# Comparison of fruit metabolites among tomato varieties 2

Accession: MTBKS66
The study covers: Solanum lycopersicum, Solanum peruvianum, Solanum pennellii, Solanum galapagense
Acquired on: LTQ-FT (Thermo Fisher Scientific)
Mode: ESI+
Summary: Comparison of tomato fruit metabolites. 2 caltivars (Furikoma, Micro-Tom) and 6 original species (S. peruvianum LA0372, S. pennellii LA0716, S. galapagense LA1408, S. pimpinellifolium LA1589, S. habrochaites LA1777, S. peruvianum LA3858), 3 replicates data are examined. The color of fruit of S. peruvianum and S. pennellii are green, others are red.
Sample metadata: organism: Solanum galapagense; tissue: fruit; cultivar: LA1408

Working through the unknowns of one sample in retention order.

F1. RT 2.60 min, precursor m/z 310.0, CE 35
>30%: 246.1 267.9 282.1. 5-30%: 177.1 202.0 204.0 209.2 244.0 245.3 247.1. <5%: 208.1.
Reads as inorganic or metal-containing ion. A better scan would help confirm this.

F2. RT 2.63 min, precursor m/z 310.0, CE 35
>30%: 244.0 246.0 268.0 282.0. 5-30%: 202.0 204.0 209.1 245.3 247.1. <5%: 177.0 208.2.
Reads as inorganic or metal-containing ion. A better scan would help confirm this.

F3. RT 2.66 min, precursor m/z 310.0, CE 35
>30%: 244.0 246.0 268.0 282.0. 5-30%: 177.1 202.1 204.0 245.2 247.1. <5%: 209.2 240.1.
Reads as inorganic or metal-containing ion. A better scan would help confirm this.

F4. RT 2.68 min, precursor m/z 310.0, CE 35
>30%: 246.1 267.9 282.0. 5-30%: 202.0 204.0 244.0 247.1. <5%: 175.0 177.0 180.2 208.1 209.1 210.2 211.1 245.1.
Reads as inorganic or metal-containing ion. A better scan would help confirm this.

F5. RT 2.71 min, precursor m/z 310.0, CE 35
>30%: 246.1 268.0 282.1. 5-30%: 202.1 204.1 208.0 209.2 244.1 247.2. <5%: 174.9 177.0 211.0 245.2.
Reads as inorganic or metal-containing ion. A better scan would help confirm this.

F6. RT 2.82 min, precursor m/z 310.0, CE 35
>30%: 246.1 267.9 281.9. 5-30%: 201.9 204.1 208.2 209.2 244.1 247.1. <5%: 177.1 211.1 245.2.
Reads as inorganic or metal-containing ion. A better scan would help confirm this.

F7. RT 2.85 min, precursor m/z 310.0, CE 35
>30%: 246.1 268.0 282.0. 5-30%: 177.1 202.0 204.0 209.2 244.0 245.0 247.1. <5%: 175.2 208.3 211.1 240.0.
Reads as inorganic or metal-containing ion. A better scan would help confirm this.

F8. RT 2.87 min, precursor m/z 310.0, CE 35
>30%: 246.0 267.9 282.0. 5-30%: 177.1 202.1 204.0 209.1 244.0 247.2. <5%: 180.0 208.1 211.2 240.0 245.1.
Reads as inorganic or metal-containing ion. A better scan would help confirm this.

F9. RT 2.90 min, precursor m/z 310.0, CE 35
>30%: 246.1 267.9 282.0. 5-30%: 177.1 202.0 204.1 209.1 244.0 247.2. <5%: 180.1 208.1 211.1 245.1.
Reads as inorganic or metal-containing ion. A better scan would help confirm this.

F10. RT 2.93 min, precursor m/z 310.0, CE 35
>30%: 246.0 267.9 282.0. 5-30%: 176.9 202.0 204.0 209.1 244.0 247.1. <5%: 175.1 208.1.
Reads as inorganic or metal-containing ion. A better scan would help confirm this.

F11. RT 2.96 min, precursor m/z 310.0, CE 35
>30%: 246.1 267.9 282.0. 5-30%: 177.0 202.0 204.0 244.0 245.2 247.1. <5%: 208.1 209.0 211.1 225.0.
Reads as inorganic or metal-containing ion. A better scan would help confirm this.

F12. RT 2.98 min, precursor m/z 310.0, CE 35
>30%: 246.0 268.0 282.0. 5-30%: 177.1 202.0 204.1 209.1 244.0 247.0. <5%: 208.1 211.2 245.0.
Reads as inorganic or metal-containing ion. A better scan would help confirm this.

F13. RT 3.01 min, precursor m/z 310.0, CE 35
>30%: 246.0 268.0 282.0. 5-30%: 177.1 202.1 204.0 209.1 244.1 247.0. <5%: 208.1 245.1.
Reads as inorganic or metal-containing ion. A better scan would help confirm this.

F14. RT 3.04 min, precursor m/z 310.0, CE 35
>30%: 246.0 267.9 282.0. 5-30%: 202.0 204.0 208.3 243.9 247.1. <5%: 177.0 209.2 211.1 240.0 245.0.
Reads as inorganic or metal-containing ion. A better scan would help confirm this.

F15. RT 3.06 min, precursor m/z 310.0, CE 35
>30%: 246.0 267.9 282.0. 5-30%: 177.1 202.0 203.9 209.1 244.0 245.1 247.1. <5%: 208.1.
Reads as inorganic or metal-containing ion. A better scan would help confirm this.
